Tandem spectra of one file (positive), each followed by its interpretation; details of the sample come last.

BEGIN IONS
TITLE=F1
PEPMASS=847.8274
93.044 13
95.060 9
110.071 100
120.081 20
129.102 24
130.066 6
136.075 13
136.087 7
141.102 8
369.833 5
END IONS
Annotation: By mass alone: 141.102 C7H13N2O+, 136.087 C7H10N3+, 136.075 C8H10NO+, 129.102 C6H13N2O+, 120.081 C8H10N+, 110.071 C5H8N3+, 95.060 C5H7N2+, 93.044 C5H5N2+. Often a marker: 120.081 (phenylalanine immonium), 110.071 (histidine immonium); isomers are possible. Retention 16.2 min. Collision energy 50.

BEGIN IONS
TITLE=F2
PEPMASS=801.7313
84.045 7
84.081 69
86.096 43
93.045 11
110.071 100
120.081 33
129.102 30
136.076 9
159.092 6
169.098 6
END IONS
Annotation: By mass alone: 159.092 C10H11N2+, 136.076 C8H10NO+, 129.102 C6H13N2O+, 120.081 C8H10N+, 110.071 C5H8N3+, 93.045 C5H5N2+, 86.096 C5H12N+, 84.081 C5H10N+, 84.045 C4H6NO+. Often a marker: 120.081 (phenylalanine immonium), 110.071 (histidine immonium), 86.096 (leucine or isoleucine immonium); isomers are possible. Retention 16.7 min. Collision energy 50.

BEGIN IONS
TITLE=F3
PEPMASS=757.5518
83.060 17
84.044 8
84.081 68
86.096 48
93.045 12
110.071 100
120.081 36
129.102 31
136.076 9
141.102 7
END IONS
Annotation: By mass alone: 141.102 C7H13N2O+, 136.076 C8H10NO+, 129.102 C6H13N2O+, 120.081 C8H10N+, 110.071 C5H8N3+, 93.045 C5H5N2+, 86.096 C5H12N+, 84.081 C5H10N+, 84.044 C4H6NO+, 83.060 C4H7N2+. Often a marker: 120.081 (phenylalanine immonium), 110.071 (histidine immonium), 86.096 (leucine or isoleucine immonium); isomers are possible. The spectrum may be mixed. Retention 16.8 min. Collision energy 50.

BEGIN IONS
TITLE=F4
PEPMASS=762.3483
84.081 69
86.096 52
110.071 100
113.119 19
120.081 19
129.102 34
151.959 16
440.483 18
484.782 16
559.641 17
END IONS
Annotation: By mass alone: 129.102 C6H13N2O+, 120.081 C8H10N+, 110.071 C5H8N3+, 86.096 C5H12N+, 84.081 C5H10N+. Often a marker: 120.081 (phenylalanine immonium), 110.071 (histidine immonium), 86.096 (leucine or isoleucine immonium); isomers are possible. The spectrum may be mixed. Retention 16.0 min. Collision energy 50.

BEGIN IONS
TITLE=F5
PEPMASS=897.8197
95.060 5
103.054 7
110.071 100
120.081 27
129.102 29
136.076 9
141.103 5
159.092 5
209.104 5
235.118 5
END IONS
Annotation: By mass alone: 159.092 C10H11N2+, 136.076 C8H10NO+, 129.102 C6H13N2O+, 120.081 C8H10N+, 110.071 C5H8N3+, 103.054 C8H7+. Often a marker: 120.081 (phenylalanine immonium), 110.071 (histidine immonium); isomers are possible. The spectrum may be mixed. Retention 16.8 min. Collision energy 50.

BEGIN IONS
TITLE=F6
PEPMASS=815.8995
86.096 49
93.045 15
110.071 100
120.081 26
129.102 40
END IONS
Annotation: By mass alone: 129.102 C6H13N2O+, 120.081 C8H10N+, 110.071 C5H8N3+, 93.045 C5H5N2+, 86.096 C5H12N+. Often a marker: 120.081 (phenylalanine immonium), 110.071 (histidine immonium), 86.096 (leucine or isoleucine immonium); isomers are possible. Retention 16.1 min. Collision energy 50.

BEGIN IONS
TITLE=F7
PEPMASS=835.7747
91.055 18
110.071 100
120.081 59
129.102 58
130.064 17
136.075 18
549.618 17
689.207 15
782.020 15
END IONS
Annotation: By mass alone: 136.075 C8H10NO+, 129.102 C6H13N2O+, 120.081 C8H10N+, 110.071 C5H8N3+. Often a marker: 136.075 (tyrosine immonium), 120.081 (phenylalanine immonium), 110.071 (histidine immonium); isomers are possible. The spectrum may be mixed. Retention 16.6 min. Collision energy 50.

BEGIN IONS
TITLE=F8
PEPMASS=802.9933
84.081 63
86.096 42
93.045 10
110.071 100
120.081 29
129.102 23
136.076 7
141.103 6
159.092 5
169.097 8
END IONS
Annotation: By mass alone: 169.097 C8H13N2O2+, 159.092 C10H11N2+, 129.102 C6H13N2O+, 120.081 C8H10N+, 110.071 C5H8N3+, 93.045 C5H5N2+, 86.096 C5H12N+, 84.081 C5H10N+. Often a marker: 120.081 (phenylalanine immonium), 110.071 (histidine immonium), 86.096 (leucine or isoleucine immonium); isomers are possible. The spectrum may be mixed. Retention 16.7 min. Collision energy 50.

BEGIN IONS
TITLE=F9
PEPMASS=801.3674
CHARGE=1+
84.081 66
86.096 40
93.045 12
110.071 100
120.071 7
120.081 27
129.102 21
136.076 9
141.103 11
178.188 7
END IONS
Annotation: By mass alone: 136.076 C8H10NO+, 129.102 C6H13N2O+, 120.081 C8H10N+, 110.071 C5H8N3+, 93.045 C5H5N2+, 86.096 C5H12N+, 84.081 C5H10N+. Often a marker: 120.081 (phenylalanine immonium), 110.071 (histidine immonium), 86.096 (leucine or isoleucine immonium); isomers are possible. The spectrum may be mixed. Retention 15.9 min. Collision energy 50.

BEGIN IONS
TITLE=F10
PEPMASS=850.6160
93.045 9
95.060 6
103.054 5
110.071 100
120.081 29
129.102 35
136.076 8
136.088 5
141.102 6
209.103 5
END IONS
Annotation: By mass alone: 141.102 C7H13N2O+, 136.076 C8H10NO+, 129.102 C6H13N2O+, 120.081 C8H10N+, 110.071 C5H8N3+, 95.060 C5H7N2+, 93.045 C5H5N2+. Often a marker: 120.081 (phenylalanine immonium), 110.071 (histidine immonium); isomers are possible. The spectrum may be mixed. Retention 16.7 min. Collision energy 50.

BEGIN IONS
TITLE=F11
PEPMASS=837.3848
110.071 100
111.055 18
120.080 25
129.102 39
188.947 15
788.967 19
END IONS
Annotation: By mass alone: 129.102 C6H13N2O+, 120.080 C8H10N+, 111.055 C5H7N2O+, 110.071 C5H8N3+. Often a marker: 120.080 (phenylalanine immonium), 110.071 (histidine immonium); isomers are possible. The spectrum may be mixed. Retention 16.9 min. Collision energy 50.

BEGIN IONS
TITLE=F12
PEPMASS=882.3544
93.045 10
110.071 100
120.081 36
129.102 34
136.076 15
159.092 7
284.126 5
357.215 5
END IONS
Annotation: By mass alone: 159.092 C10H11N2+, 136.076 C8H10NO+, 129.102 C6H13N2O+, 120.081 C8H10N+, 110.071 C5H8N3+, 93.045 C5H5N2+. Often a marker: 120.081 (phenylalanine immonium), 110.071 (histidine immonium); isomers are possible. The spectrum may be mixed. Retention 17.0 min. Collision energy 50.

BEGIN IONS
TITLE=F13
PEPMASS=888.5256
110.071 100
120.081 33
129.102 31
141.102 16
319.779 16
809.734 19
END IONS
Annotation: By mass alone: 141.102 C7H13N2O+, 129.102 C6H13N2O+, 120.081 C8H10N+, 110.071 C5H8N3+. Often a marker: 120.081 (phenylalanine immonium), 110.071 (histidine immonium); isomers are possible. The spectrum may be mixed. Retention 16.1 min. Collision energy 50.

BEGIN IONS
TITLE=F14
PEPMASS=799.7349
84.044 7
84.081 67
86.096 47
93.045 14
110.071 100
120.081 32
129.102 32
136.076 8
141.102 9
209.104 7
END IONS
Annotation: By mass alone: 141.102 C7H13N2O+, 136.076 C8H10NO+, 129.102 C6H13N2O+, 120.081 C8H10N+, 110.071 C5H8N3+, 93.045 C5H5N2+, 86.096 C5H12N+, 84.081 C5H10N+, 84.044 C4H6NO+. Often a marker: 120.081 (phenylalanine immonium), 110.071 (histidine immonium), 86.096 (leucine or isoleucine immonium); isomers are possible. The spectrum may be mixed. Retention 16.8 min. Collision energy 50.

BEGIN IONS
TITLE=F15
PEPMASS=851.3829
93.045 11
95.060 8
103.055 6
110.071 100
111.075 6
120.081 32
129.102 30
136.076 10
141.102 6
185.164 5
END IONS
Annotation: By mass alone: 141.102 C7H13N2O+, 136.076 C8H10NO+, 129.102 C6H13N2O+, 120.081 C8H10N+, 110.071 C5H8N3+, 103.055 C8H7+, 95.060 C5H7N2+, 93.045 C5H5N2+. Often a marker: 120.081 (phenylalanine immonium), 110.071 (histidine immonium); isomers are possible. Retention 16.7 min. Collision energy 50.

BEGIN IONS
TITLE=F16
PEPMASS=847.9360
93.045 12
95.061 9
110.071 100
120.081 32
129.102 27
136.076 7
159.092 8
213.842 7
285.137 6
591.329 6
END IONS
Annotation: By mass alone: 136.076 C8H10NO+, 129.102 C6H13N2O+, 120.081 C8H10N+, 110.071 C5H8N3+, 93.045 C5H5N2+. Often a marker: 120.081 (phenylalanine immonium), 110.071 (histidine immonium); isomers are possible. Retention 16.1 min. Collision energy 50.

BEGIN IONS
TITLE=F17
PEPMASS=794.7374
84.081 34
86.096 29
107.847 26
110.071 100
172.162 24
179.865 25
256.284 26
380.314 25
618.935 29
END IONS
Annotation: By mass alone: 110.071 C5H8N3+, 86.096 C5H12N+, 84.081 C5H10N+. Often a marker: 110.071 (histidine immonium), 86.096 (leucine or isoleucine immonium), 84.081 (lysine or pipecolate immonium); isomers are possible. The spectrum may be mixed. Retention 16.3 min. Collision energy 50.

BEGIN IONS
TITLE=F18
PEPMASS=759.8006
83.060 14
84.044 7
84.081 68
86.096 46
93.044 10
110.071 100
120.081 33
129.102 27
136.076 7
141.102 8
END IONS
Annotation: By mass alone: 141.102 C7H13N2O+, 136.076 C8H10NO+, 129.102 C6H13N2O+, 120.081 C8H10N+, 110.071 C5H8N3+, 93.044 C5H5N2+, 86.096 C5H12N+, 84.081 C5H10N+, 84.044 C4H6NO+, 83.060 C4H7N2+. Often a marker: 120.081 (phenylalanine immonium), 110.071 (histidine immonium), 86.096 (leucine or isoleucine immonium); isomers are possible. The spectrum may be mixed. Retention 16.6 min. Collision energy 50.

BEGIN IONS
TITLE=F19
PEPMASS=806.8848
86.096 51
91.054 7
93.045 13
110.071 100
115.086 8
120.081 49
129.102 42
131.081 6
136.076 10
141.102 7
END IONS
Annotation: By mass alone: 141.102 C7H13N2O+, 136.076 C8H10NO+, 131.081 C5H11N2O2+, 129.102 C6H13N2O+, 120.081 C8H10N+, 115.086 C5H11N2O+, 110.071 C5H8N3+, 93.045 C5H5N2+, 91.054 C7H7+, 86.096 C5H12N+. Often a marker: 120.081 (phenylalanine immonium), 110.071 (histidine immonium), 86.096 (leucine or isoleucine immonium); isomers are possible. The spectrum may be mixed. Retention 16.7 min. Collision energy 50.

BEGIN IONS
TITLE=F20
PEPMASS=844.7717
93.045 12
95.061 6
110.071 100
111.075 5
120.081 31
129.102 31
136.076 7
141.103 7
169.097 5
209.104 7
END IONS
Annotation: By mass alone: 169.097 C8H13N2O2+, 136.076 C8H10NO+, 129.102 C6H13N2O+, 120.081 C8H10N+, 110.071 C5H8N3+, 95.061 C5H7N2+, 93.045 C5H5N2+. Often a marker: 120.081 (phenylalanine immonium), 110.071 (histidine immonium); isomers are possible. The spectrum may be mixed. Retention 16.3 min. Collision energy 50.

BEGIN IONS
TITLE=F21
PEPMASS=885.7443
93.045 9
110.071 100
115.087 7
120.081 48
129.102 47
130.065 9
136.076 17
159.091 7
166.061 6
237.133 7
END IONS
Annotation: By mass alone: 136.076 C8H10NO+, 130.065 C9H8N+, 129.102 C6H13N2O+, 120.081 C8H10N+, 115.087 C5H11N2O+, 110.071 C5H8N3+, 93.045 C5H5N2+. Often a marker: 136.076 (tyrosine immonium), 120.081 (phenylalanine immonium), 110.071 (histidine immonium); isomers are possible. The spectrum may be mixed. Retention 16.4 min. Collision energy 50.

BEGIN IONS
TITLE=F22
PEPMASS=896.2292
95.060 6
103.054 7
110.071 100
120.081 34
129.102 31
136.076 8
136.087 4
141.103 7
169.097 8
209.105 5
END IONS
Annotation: By mass alone: 169.097 C8H13N2O2+, 141.103 C7H13N2O+, 136.076 C8H10NO+, 129.102 C6H13N2O+, 120.081 C8H10N+, 110.071 C5H8N3+, 103.054 C8H7+, 95.060 C5H7N2+. Often a marker: 120.081 (phenylalanine immonium), 110.071 (histidine immonium); isomers are possible. The spectrum may be mixed. Retention 16.0 min. Collision energy 50.

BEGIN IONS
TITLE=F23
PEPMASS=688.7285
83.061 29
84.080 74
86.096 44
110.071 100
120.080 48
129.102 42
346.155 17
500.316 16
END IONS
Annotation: By mass alone: 129.102 C6H13N2O+, 120.080 C8H10N+, 110.071 C5H8N3+, 86.096 C5H12N+, 84.080 C5H10N+, 83.061 C4H7N2+. Often a marker: 120.080 (phenylalanine immonium), 110.071 (histidine immonium), 86.096 (leucine or isoleucine immonium); isomers are possible. Retention 16.2 min. Collision energy 50.

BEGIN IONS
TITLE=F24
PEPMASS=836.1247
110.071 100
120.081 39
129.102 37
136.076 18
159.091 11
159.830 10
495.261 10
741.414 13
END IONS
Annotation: By mass alone: 136.076 C8H10NO+, 129.102 C6H13N2O+, 120.081 C8H10N+, 110.071 C5H8N3+. Often a marker: 136.076 (tyrosine immonium), 120.081 (phenylalanine immonium), 110.071 (histidine immonium); isomers are possible. The spectrum may be mixed. Retention 15.9 min. Collision energy 50.

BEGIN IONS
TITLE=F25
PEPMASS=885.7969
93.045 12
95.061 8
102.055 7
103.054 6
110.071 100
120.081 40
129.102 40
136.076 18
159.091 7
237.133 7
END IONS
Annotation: By mass alone: 159.091 C10H11N2+, 129.102 C6H13N2O+, 120.081 C8H10N+, 110.071 C5H8N3+, 103.054 C8H7+, 102.055 C4H8NO2+, 95.061 C5H7N2+, 93.045 C5H5N2+. Often a marker: 120.081 (phenylalanine immonium), 110.071 (histidine immonium); isomers are possible. Retention 16.5 min. Collision energy 50.

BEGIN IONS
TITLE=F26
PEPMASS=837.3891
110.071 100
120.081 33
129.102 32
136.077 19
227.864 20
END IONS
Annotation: By mass alone: 129.102 C6H13N2O+, 120.081 C8H10N+, 110.071 C5H8N3+. Often a marker: 120.081 (phenylalanine immonium), 110.071 (histidine immonium); isomers are possible. The spectrum may be mixed. Retention 16.3 min. Collision energy 50.

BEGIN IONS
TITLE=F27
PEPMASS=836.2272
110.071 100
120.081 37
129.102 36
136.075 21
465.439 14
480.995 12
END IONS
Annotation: By mass alone: 136.075 C8H10NO+, 129.102 C6H13N2O+, 120.081 C8H10N+, 110.071 C5H8N3+. Often a marker: 136.075 (tyrosine immonium), 120.081 (phenylalanine immonium), 110.071 (histidine immonium); isomers are possible. The spectrum may be mixed. Retention 16.5 min. Collision energy 50.

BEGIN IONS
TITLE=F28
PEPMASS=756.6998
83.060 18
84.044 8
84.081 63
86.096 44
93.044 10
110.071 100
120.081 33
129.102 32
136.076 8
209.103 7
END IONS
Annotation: By mass alone: 136.076 C8H10NO+, 129.102 C6H13N2O+, 120.081 C8H10N+, 110.071 C5H8N3+, 93.044 C5H5N2+, 86.096 C5H12N+, 84.081 C5H10N+, 84.044 C4H6NO+, 83.060 C4H7N2+. Often a marker: 120.081 (phenylalanine immonium), 110.071 (histidine immonium), 86.096 (leucine or isoleucine immonium); isomers are possible. Retention 16.4 min. Collision energy 50.

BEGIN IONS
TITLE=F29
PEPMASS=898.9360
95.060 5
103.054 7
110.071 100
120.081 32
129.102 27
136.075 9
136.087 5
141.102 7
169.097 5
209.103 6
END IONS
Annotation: By mass alone: 169.097 C8H13N2O2+, 141.102 C7H13N2O+, 136.087 C7H10N3+, 136.075 C8H10NO+, 129.102 C6H13N2O+, 120.081 C8H10N+, 110.071 C5H8N3+, 103.054 C8H7+, 95.060 C5H7N2+. Often a marker: 120.081 (phenylalanine immonium), 110.071 (histidine immonium); isomers are possible. The spectrum may be mixed. Retention 16.8 min. Collision energy 50.

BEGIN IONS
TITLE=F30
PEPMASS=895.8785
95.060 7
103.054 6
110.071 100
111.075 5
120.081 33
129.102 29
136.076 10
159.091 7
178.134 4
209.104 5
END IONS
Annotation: By mass alone: 159.091 C10H11N2+, 136.076 C8H10NO+, 129.102 C6H13N2O+, 120.081 C8H10N+, 110.071 C5H8N3+, 103.054 C8H7+, 95.060 C5H7N2+. Often a marker: 120.081 (phenylalanine immonium), 110.071 (histidine immonium); isomers are possible. The spectrum may be mixed. Retention 16.5 min. Collision energy 50.

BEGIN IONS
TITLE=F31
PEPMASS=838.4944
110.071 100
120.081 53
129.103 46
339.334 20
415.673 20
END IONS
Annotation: By mass alone: 120.081 C8H10N+, 110.071 C5H8N3+. Often a marker: 120.081 (phenylalanine immonium), 110.071 (histidine immonium); isomers are possible. The spectrum may be mixed. Retention 16.4 min. Collision energy 50.

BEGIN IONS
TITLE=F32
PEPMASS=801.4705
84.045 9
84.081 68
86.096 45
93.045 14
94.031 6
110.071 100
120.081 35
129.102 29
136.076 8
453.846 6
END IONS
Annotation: By mass alone: 129.102 C6H13N2O+, 120.081 C8H10N+, 110.071 C5H8N3+, 86.096 C5H12N+, 84.081 C5H10N+, 84.045 C4H6NO+. Often a marker: 120.081 (phenylalanine immonium), 110.071 (histidine immonium), 86.096 (leucine or isoleucine immonium); isomers are possible. The spectrum may be mixed. Retention 16.6 min. Collision energy 50.

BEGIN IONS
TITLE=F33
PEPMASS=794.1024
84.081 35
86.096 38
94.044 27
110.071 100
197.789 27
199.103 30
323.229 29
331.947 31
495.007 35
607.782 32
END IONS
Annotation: By mass alone: 110.071 C5H8N3+, 86.096 C5H12N+, 84.081 C5H10N+. Often a marker: 110.071 (histidine immonium), 86.096 (leucine or isoleucine immonium), 84.081 (lysine or pipecolate immonium); isomers are possible. The spectrum may be mixed. Retention 16.3 min. Collision energy 50.

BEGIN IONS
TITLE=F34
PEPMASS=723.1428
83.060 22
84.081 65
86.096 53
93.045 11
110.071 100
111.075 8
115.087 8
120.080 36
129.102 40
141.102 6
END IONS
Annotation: By mass alone: 141.102 C7H13N2O+, 129.102 C6H13N2O+, 120.080 C8H10N+, 110.071 C5H8N3+, 93.045 C5H5N2+, 86.096 C5H12N+, 84.081 C5H10N+, 83.060 C4H7N2+. Often a marker: 120.080 (phenylalanine immonium), 110.071 (histidine immonium), 86.096 (leucine or isoleucine immonium); isomers are possible. The spectrum may be mixed. Retention 16.1 min. Collision energy 50.

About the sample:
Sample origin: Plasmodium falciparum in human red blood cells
Acquired on: Thermo Orbitrap Exploris 240
Material: red blood cells
Time: 8 h
Strain: PfD7-GFP
Treatment: vehicle (DMSO)
Health: infected
Sample: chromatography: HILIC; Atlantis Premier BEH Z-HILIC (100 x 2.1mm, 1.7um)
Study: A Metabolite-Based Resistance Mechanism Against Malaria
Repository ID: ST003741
